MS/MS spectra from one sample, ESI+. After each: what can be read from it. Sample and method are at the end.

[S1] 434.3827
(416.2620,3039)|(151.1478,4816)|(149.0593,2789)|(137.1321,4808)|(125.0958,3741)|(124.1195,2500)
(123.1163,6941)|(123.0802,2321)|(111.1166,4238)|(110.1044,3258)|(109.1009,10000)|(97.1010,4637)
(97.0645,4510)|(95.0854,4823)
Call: Low-mass fragments fit 151.1478 C11H19+, 137.1321 C10H17+, 123.1163 C9H15+, 111.1166 C8H15+, 109.1009 C8H13+, 97.1010 C7H13+, 95.0854 C7H11+. Candidate ion formulas, none certain: C24H52NO5+, score 0.40. Eluted at 1716 s.

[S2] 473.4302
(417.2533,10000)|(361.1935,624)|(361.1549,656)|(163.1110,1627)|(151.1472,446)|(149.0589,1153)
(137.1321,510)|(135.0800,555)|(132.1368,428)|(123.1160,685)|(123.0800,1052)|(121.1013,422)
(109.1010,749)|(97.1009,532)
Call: Low-mass fragments fit 137.1321 C10H17+, 123.1160 C9H15+, 109.1010 C8H13+, 97.1009 C7H13+. Eluted at 1758 s.

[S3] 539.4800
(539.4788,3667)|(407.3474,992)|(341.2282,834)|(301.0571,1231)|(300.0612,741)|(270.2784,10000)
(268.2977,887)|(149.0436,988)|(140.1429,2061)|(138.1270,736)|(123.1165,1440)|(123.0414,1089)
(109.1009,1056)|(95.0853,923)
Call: Low-mass fragments fit 140.1429 C9H18N+, 138.1270 C9H16N+, 123.1165 C9H15+, 109.1009 C8H13+, 95.0853 C7H11+. Eluted at 1739 s.

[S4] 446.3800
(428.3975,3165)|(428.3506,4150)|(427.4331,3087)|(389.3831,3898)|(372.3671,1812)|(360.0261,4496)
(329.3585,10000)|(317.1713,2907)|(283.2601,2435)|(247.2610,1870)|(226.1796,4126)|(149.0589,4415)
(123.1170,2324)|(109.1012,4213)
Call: Low-mass fragments fit 123.1170 C9H15+, 109.1012 C8H13+. Eluted at 1762 s.

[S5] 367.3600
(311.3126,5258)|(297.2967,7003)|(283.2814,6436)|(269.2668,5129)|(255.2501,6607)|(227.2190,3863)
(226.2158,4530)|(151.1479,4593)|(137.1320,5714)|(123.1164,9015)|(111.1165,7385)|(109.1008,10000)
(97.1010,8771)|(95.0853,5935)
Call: Low-mass fragments fit 151.1479 C11H19+, 137.1320 C10H17+, 123.1164 C9H15+, 111.1165 C8H15+, 109.1008 C8H13+, 97.1010 C7H13+, 95.0853 C7H11+. Eluted at 1779 s.

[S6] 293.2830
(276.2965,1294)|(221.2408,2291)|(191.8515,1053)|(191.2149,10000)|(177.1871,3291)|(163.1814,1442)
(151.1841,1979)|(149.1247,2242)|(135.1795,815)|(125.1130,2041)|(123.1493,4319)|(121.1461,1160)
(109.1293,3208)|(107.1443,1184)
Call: The ion is C20H37O+. A better scan would help confirm this. Much of the strong signal is not assigned to this ion. Eluted at 1742 s.

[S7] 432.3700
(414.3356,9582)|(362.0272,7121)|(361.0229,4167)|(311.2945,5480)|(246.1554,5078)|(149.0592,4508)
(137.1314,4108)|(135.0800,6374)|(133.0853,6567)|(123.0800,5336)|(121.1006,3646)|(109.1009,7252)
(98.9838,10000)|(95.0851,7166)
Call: Tentative composition C24H50NO5+. A better scan would help confirm this. Confidence 0.60. Eluted at 1718 s.
Fragment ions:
- 311.2945 = C20H39O2+
- 149.0592 = C9H9O2+
- 137.1314 = C10H17+
- 135.0800 = C9H11O+
- 123.0800 = C8H11O+
- 121.1006 = C9H13+
- 109.1009 = C8H13+
- 95.0851 = C7H11+

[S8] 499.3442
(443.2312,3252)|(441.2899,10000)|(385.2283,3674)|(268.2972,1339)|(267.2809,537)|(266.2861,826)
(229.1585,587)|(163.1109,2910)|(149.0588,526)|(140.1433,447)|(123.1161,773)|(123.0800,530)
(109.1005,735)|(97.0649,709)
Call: Low-mass fragments fit 123.1161 C9H15+, 109.1005 C8H13+. Eluted at 1749 s.

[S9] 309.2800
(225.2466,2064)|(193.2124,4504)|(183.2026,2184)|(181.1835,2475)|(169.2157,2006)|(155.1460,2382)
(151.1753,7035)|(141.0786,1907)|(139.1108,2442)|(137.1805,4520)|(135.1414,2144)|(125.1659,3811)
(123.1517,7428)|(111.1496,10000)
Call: The ion is C20H37O2+. A better scan would help confirm this. Much of the strong signal is not assigned to this ion. Eluted at 1712 s.

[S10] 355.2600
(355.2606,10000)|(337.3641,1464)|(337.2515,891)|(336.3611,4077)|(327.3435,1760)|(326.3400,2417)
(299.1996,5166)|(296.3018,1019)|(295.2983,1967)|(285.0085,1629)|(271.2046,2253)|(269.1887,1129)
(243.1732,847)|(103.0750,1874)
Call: Neutral losses: H2O to 337.2515, C4H8 to 299.1996. Eluted at 1733 s.

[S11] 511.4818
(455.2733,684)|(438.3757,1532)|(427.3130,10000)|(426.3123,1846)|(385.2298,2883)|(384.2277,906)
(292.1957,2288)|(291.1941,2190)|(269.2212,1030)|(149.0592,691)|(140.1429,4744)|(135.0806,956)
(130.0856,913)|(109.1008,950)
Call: Low-mass fragments fit 140.1429 C9H18N+, 135.0806 C9H11O+, 109.1008 C8H13+. Eluted at 1722 s.

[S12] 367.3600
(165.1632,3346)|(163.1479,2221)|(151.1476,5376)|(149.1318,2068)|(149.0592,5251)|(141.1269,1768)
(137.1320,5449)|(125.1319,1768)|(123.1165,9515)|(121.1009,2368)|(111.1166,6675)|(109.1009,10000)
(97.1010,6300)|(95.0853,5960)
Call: Low-mass fragments fit 165.1632 C12H21+, 163.1479 C12H19+, 151.1476 C11H19+, 149.1318 C11H17+, 137.1320 C10H17+, 125.1319 C9H17+, 123.1165 C9H15+, 121.1009 C9H13+, 111.1166 C8H15+, 109.1009 C8H13+, 97.1010 C7H13+, 95.0853 C7H11+. Eluted at 1716 s.

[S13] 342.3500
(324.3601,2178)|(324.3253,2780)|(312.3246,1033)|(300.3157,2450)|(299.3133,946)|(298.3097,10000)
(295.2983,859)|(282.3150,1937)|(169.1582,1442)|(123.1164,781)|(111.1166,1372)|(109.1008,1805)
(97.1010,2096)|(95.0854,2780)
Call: Low-mass fragments fit 123.1164 C9H15+, 111.1166 C8H15+, 109.1008 C8H13+, 97.1010 C7H13+, 95.0854 C7H11+. Eluted at 1748 s.

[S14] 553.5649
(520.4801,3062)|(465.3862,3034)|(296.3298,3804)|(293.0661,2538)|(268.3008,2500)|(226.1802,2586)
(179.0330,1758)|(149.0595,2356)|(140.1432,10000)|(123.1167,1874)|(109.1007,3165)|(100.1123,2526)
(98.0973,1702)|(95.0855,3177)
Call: Low-mass fragments fit 140.1432 C9H18N+, 123.1167 C9H15+, 109.1007 C8H13+, 100.1123 C6H14N+, 98.0973 C6H12N+, 95.0855 C7H11+. Candidate ion formulas, none certain: C35H73N2O2+, score 0.17. Eluted at 1747 s.

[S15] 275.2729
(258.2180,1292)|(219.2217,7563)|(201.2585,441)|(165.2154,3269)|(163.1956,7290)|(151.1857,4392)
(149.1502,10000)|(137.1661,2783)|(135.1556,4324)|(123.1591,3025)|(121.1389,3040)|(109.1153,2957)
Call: The ion is C20H35+. A better scan would help confirm this. Much of the strong signal is not assigned to this ion. Eluted at 1734 s.

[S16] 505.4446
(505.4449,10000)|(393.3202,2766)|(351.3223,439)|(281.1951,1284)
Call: Candidate ion formulas, none certain: C30H57N4O2+, score 0.25. Eluted at 1778 s.

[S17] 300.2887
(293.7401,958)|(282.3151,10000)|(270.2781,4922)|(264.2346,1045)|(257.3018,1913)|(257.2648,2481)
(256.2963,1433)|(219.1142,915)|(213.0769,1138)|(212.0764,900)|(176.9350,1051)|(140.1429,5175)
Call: Tentative composition C18H38NO2+. A better scan would help confirm this. Eluted at 1760 s.

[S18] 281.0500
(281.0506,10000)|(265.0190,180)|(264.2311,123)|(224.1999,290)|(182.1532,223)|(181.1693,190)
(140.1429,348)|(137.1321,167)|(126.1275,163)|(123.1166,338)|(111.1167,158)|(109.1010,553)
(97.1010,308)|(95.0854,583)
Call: No confident match or formula. Eluted at 1738 s.

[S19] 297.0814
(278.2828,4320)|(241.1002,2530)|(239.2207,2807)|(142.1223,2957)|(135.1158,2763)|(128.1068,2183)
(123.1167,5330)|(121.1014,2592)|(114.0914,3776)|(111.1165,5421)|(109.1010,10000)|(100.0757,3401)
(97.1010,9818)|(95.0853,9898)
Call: Low-mass fragments fit 121.1014 C9H13+, 95.0853 C7H11+. Eluted at 1744 s.

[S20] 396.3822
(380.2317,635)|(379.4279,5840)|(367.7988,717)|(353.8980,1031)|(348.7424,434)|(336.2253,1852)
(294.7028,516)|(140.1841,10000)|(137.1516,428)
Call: The ion is C25H50NO2+. A better scan would help confirm this. Much of the strong signal is not assigned to this ion. Eluted at 1781 s.

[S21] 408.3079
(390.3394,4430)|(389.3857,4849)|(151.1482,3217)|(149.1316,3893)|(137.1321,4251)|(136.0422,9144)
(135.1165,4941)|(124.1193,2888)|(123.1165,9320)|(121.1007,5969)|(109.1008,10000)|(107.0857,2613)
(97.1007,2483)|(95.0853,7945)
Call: Low-mass fragments fit 151.1482 C11H19+, 149.1316 C11H17+, 137.1321 C10H17+, 135.1165 C10H15+, 123.1165 C9H15+, 121.1007 C9H13+, 109.1008 C8H13+, 107.0857 C8H11+, 97.1007 C7H13+, 95.0853 C7H11+. Eluted at 1757 s.

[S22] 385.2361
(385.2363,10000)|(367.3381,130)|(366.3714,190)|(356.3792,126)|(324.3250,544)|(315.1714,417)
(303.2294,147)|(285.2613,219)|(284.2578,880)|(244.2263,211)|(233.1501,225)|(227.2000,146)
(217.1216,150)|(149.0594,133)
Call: Tentative composition C22H34NaO4+. Another ion of the same compound would help confirm this. Eluted at 1708 s.

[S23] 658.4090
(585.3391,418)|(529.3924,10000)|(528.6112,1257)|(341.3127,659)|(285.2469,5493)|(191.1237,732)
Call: Tentative composition C41H56NO6+. Likely class: Benzene and substituted derivatives. A better scan would help confirm this. Confidence 0.85. Eluted at 1771 s.
Fragment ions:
- 529.3924 = C36H51NO2+•

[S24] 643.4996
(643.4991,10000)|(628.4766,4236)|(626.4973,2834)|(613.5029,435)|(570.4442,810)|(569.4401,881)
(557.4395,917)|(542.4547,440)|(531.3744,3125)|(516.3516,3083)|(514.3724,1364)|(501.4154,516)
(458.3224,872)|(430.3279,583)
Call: Reads as inorganic or metal-containing ion. A better scan would help confirm this. Confidence 0.75. Eluted at 1728 s.

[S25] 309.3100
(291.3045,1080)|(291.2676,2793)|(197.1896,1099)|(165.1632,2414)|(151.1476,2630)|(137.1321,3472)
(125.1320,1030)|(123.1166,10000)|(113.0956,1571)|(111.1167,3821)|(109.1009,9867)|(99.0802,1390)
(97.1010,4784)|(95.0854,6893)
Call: Low-mass fragments fit 109.1009 C8H13+, 97.1010 C7H13+, 95.0854 C7H11+. Eluted at 1784 s.

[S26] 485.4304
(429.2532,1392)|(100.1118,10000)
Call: Low-mass fragments fit 100.1118 C6H14N+. Candidate ion formulas, none certain: C28H57N2O4+, score 0.72. Eluted at 1767 s.

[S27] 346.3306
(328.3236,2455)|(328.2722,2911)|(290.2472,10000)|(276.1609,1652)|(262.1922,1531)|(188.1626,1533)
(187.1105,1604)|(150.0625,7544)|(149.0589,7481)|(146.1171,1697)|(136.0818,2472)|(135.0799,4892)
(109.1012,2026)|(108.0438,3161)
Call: Tentative composition C20H44NO3+. A better scan would help confirm this. Eluted at 1724 s.

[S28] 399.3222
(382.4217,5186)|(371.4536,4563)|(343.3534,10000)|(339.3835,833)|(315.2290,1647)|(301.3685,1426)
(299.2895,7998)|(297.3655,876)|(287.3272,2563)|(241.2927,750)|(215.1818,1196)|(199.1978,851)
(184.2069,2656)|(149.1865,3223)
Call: Tentative composition C27H43O2+. A better scan would help confirm this. Much of the strong signal is not assigned to this ion. Eluted at 1769 s.

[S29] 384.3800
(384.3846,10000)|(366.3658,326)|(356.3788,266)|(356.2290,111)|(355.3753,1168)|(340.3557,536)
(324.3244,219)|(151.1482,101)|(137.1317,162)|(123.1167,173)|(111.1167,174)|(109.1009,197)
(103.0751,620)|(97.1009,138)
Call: Tentative composition C24H50NO2+. A better scan would help confirm this. Confidence 0.60. Eluted at 1727 s.
Fragment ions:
- 384.3846 = C24H50NO2+ precursor
- 340.3557 = C22H46NO+ (C2H4O lost)
- 324.3244 = C21H42NO+ (C3H8O lost)
- 151.1482 = C11H19+
- 137.1317 = C10H17+
- 123.1167 = C9H15+
- 111.1167 = C8H15+
- 109.1009 = C8H13+
- 103.0751 = C5H11O2+
- 97.1009 = C7H13+

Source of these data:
Source: Homo sapiens
Instrument: LTQ Orbitrap Velos
Material: primary human airway epithelial cells
Treatment: icMERS-CoV infection
Time: 24 h
Method: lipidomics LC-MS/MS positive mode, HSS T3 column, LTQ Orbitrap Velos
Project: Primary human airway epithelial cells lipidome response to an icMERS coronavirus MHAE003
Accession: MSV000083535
